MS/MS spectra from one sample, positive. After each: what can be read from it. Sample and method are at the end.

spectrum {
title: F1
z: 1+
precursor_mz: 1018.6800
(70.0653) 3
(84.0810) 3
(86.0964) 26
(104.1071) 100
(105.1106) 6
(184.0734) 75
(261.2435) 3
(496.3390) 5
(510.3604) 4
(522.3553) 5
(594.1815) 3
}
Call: By mass alone: 104.1071 C5H14NO+, 86.0964 C5H12N+. Observed at 6.5 min.

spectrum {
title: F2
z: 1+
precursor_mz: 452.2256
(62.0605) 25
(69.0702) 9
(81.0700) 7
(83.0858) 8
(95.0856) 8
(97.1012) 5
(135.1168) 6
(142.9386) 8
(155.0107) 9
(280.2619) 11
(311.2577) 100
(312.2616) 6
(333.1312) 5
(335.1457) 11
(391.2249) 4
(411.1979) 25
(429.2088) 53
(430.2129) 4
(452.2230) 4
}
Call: By mass alone: 135.1168 C10H15+, 95.0856 C7H11+, 83.0858 C6H11+, 81.0700 C6H9+, 69.0702 C5H9+, 62.0605 C2H8NO+. Observed at 5.7 min.

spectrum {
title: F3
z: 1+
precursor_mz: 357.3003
(55.0547) 16 C4H7+
(57.0704) 35 C4H9+
(67.0546) 39 C5H7+
(69.0703) 55 C5H9+
(71.0860) 30 C5H11+
(79.0544) 17 C6H7+
(81.0701) 66 C6H9+
(83.0857) 51 C6H11+
(85.1013) 10 C6H13+
(93.0698) 31 C7H9+
(95.0856) 82 C7H11+
(97.0650) 22 C6H9O+
(97.1014) 45 C7H13+
(103.0392) 7 C4H7O3+
(107.0857) 34 C8H11+
(109.1013) 48 C8H13+
(111.0805) 7 C7H11O+
(111.1168) 18 C8H15+
(121.1012) 100 C9H13+
(123.1170) 20 C9H15+
(135.1171) 89 C10H15+
(149.1326) 38 C11H17+
(163.1482) 9 C12H19+
(177.1640) 7 C13H21+
(191.1797) 9 C14H23+
(247.2420) 58 C18H31+
(265.2528) 51 C18H33O+ (C3H8O3 lost)
(339.2885) 36 C21H39O3+ (H2O lost)
}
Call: A weak lead: MG 18:1, C21H40O4, [M+H]+. Observed at 6.7 min.

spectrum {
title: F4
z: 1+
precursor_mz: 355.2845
(55.0548) 23 C4H7+
(57.0705) 23 C4H9+
(67.0547) 59 C5H7+
(69.0703) 56 C5H9+
(71.0859) 16 C5H11+
(81.0702) 99 C6H9+
(83.0858) 49 C6H11+
(91.0544) 17 C7H7+
(93.0700) 33 C7H9+
(95.0857) 100 C7H11+
(97.1014) 40 C7H13+
(107.0858) 30 C8H11+
(109.1014) 72 C8H13+
(111.1172) 18 C8H15+
(119.0858) 20 C9H11+
(121.1013) 54 C9H13+
(123.1169) 41 C9H15+
(133.1013) 29 C10H13+
(135.1169) 34 C10H15+
(137.1325) 20 C10H17+
(147.1172) 26 C11H15+
(149.1326) 29 C11H17+
(161.1324) 26 C12H17+
(163.1483) 32 C12H19+
(175.1484) 32 C13H19+
(245.2268) 85 C18H29+
(263.2370) 65 C18H31O+ (C3H8O3 lost)
(337.2748) 43 C21H37O3+ (H2O lost)
}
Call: Ion C21H39O4+, likely [M+H]+ of C21H38O4; structure open. Observed at 6.3 min.

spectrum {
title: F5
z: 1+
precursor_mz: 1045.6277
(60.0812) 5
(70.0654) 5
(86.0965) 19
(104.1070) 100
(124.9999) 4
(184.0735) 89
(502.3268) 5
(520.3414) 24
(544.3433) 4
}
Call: By mass alone: 104.1070 C5H14NO+, 86.0965 C5H12N+, 60.0812 C3H10N+. Observed at 6.0 min.

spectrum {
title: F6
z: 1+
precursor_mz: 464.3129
(55.0547) 8 C4H7+
(62.0605) 100 C2H8NO+
(67.0545) 21 C5H7+
(69.0702) 21 C5H9+
(81.0702) 33 C6H9+
(83.0857) 17 C6H11+
(86.0963) 6 C5H12N+
(93.0700) 4
(95.0857) 34 C7H11+
(97.1012) 17 C7H13+
(98.9843) 62 H4O4P+
(104.1071) 25 C5H14NO+
(109.1014) 24 C8H13+
(121.1013) 6 C9H13+
(123.1167) 13 C9H15+
(142.0265) 7 C2H9NO4P+
(155.0107) 19 C3H8O5P+
(163.1484) 4 C12H19+
(173.0214) 36 C3H10O6P+
(184.0734) 6 C5H15NO4P+
(274.3429) 4
(290.2845) 6 C20H36N+
(291.2872) 29
(309.2971) 34
(310.3008) 7
(311.2592) 8 C19H35O3+
(445.2894) 14
(464.3064) 4
}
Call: A weak lead: LPE O-18:2, C23H46NO6P, [M+H]+. Observed at 6.1 min.

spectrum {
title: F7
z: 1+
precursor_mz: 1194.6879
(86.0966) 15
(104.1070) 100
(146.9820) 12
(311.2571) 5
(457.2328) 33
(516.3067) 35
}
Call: By mass alone: 104.1070 C5H14NO+, 86.0966 C5H12N+. Observed at 5.8 min.

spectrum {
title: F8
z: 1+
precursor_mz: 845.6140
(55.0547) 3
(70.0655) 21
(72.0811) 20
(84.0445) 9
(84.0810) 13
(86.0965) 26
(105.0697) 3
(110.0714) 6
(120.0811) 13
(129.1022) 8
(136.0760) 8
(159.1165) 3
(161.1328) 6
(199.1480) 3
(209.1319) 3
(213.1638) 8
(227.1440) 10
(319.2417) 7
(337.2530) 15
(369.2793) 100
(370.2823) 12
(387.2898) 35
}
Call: By mass alone: 161.1328 C12H17+, 136.0760 C8H10NO+, 120.0811 C8H10N+, 110.0714 C5H8N3+, 86.0965 C5H12N+, 84.0810 C5H10N+, 84.0445 C4H6NO+, 72.0811 C4H10N+, 70.0655 C4H8N+. Observed at 5.7 min.

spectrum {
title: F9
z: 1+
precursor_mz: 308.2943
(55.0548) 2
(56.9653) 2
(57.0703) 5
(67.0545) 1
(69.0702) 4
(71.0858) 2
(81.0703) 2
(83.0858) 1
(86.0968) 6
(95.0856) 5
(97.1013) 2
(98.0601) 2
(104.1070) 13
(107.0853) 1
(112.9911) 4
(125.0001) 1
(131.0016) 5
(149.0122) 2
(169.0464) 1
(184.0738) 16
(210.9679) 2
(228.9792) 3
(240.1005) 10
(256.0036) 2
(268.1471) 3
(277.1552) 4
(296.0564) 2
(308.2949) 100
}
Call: By mass alone: 107.0853 C8H11+, 104.1070 C5H14NO+, 98.0601 C5H8NO+, 97.1013 C7H13+, 95.0856 C7H11+, 86.0968 C5H12N+, 83.0858 C6H11+, 81.0703 C6H9+, 71.0858 C5H11+, 69.0702 C5H9+, 67.0545 C5H7+, 57.0703 C4H9+, 55.0548 C4H7+. Observed at 6.3 min.

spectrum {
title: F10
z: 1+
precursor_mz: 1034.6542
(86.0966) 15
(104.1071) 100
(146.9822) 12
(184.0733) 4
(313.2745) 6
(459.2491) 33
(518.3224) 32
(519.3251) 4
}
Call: By mass alone: 104.1071 C5H14NO+, 86.0966 C5H12N+. Observed at 6.3 min.

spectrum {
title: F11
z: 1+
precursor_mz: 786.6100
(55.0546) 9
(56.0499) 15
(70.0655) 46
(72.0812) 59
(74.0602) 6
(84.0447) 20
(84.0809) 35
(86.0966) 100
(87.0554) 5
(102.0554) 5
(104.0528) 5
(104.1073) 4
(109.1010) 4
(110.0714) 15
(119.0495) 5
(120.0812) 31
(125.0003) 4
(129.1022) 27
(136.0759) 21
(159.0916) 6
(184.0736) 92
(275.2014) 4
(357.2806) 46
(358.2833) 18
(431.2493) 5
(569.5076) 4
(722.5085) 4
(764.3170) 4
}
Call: By mass alone: 159.0916 C10H11N2+, 136.0759 C8H10NO+, 120.0812 C8H10N+, 110.0714 C5H8N3+, 87.0554 C3H7N2O+, 86.0966 C5H12N+, 84.0809 C5H10N+, 84.0447 C4H6NO+, 74.0602 C3H8NO+, 72.0812 C4H10N+, 70.0655 C4H8N+, 56.0499 C3H6N+, 55.0546 C4H7+. Observed at 5.7 min.

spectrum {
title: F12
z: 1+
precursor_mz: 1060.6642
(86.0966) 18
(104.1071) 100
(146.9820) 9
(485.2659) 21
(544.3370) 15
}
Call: By mass alone: 104.1071 C5H14NO+, 86.0966 C5H12N+. Observed at 6.4 min.

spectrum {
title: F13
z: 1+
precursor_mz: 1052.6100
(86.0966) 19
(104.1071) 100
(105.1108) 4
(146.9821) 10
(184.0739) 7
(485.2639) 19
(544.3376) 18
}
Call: By mass alone: 104.1071 C5H14NO+, 86.0966 C5H12N+. Observed at 6.4 min.

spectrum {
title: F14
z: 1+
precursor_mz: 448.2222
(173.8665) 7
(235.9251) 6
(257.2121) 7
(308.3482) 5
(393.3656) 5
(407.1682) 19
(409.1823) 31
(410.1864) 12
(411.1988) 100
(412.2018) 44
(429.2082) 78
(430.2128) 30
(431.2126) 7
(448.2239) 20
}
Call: Ion formula probably C26H28FN4O2+. What was isolated is the M+1 isotope of that ion. Observed at 5.7 min.

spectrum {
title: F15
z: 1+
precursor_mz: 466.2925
(55.0548) 5 C4H7+
(60.0814) 5 C3H10N+
(62.0605) 46 C2H8NO+
(67.0547) 5 C5H7+
(69.0701) 9 C5H9+
(81.0700) 8 C6H9+
(83.0857) 16 C6H11+
(86.0966) 36 C5H12N+
(95.0853) 7 C7H11+
(97.1013) 9 C7H13+
(98.9843) 19 H4O4P+
(104.1069) 70 C5H14NO+
(109.1015) 5 C8H13+
(121.1013) 7 C9H13+
(125.0000) 27 C2H6O4P+
(135.1173) 5 C10H15+
(155.0105) 21 C3H8O5P+
(169.2026) 4
(181.0261) 14 C5H10O5P+
(184.0737) 32 C5H15NO4P+
(240.0992) 6 C8H19NO5P+
(294.2797) 8 C19H36NO+
(311.2573) 6 C19H35O3+
(325.2740) 100 C20H37O3+
(326.2796) 16
(388.4375) 5
(400.2318) 5
}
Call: Ion formula C22H45NO7P+; adduct and structure open. Likely class: Glycerophospholipids. A better scan would help confirm this. Observed at 6.1 min.

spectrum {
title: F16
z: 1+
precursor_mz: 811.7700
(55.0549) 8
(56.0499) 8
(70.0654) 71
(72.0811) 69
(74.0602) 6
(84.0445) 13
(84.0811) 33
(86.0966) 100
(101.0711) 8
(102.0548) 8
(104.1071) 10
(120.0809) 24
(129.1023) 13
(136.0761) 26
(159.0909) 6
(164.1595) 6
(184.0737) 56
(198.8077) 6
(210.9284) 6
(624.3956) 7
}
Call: By mass alone: 136.0761 C8H10NO+, 120.0809 C8H10N+, 104.1071 C5H14NO+, 102.0548 C4H8NO2+, 101.0711 C4H9N2O+, 86.0966 C5H12N+, 84.0811 C5H10N+, 84.0445 C4H6NO+, 74.0602 C3H8NO+, 72.0811 C4H10N+, 70.0654 C4H8N+, 56.0499 C3H6N+, 55.0549 C4H7+. Observed at 5.7 min.

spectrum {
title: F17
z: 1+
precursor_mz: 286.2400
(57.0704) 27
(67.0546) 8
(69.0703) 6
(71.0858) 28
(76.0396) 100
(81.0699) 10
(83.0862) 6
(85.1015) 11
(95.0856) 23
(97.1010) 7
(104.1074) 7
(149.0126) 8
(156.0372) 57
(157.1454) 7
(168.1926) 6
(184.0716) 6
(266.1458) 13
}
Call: By mass alone: 104.1074 C5H14NO+, 85.1015 C6H13+, 83.0862 C6H11+, 81.0699 C6H9+, 76.0396 C2H6NO2+, 71.0858 C5H11+, 69.0703 C5H9+, 67.0546 C5H7+, 57.0704 C4H9+. Observed at 6.6 min.

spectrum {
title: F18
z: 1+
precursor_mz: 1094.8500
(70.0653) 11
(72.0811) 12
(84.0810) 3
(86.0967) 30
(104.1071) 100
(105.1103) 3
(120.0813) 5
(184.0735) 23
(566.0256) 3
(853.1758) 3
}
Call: By mass alone: 120.0813 C8H10N+, 104.1071 C5H14NO+, 86.0967 C5H12N+, 72.0811 C4H10N+, 70.0653 C4H8N+. Observed at 6.0 min.

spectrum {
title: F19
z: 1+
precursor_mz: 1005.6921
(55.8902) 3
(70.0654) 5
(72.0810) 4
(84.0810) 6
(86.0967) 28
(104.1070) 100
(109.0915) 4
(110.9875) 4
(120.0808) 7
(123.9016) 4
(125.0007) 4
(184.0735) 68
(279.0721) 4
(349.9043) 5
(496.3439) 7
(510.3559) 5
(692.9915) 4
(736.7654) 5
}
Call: By mass alone: 120.0808 C8H10N+, 104.1070 C5H14NO+, 86.0967 C5H12N+, 84.0810 C5H10N+, 70.0654 C4H8N+. Observed at 6.5 min.

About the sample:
Organism: Mus musculus
Acquired on: Q Exactive
Study design: Mice received a single intraperitoneal dose of ampicillin, vancomycin or PBS control, and gut and other organ samples were collected 1 or 6 days later. The study examines how antibiotics alter the metabolome across body sites. These plates cover gut samples.
Preparation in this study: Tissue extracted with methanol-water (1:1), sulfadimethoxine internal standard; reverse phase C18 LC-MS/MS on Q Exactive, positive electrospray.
Sample: material: jejunum; method: reverse phase C18, positive ESI, Q Exactive; extract: methanol-water (1:1)
Dataset: ABX 3D Mouse Plates 1-16
Tags: 3DMouse
MassIVE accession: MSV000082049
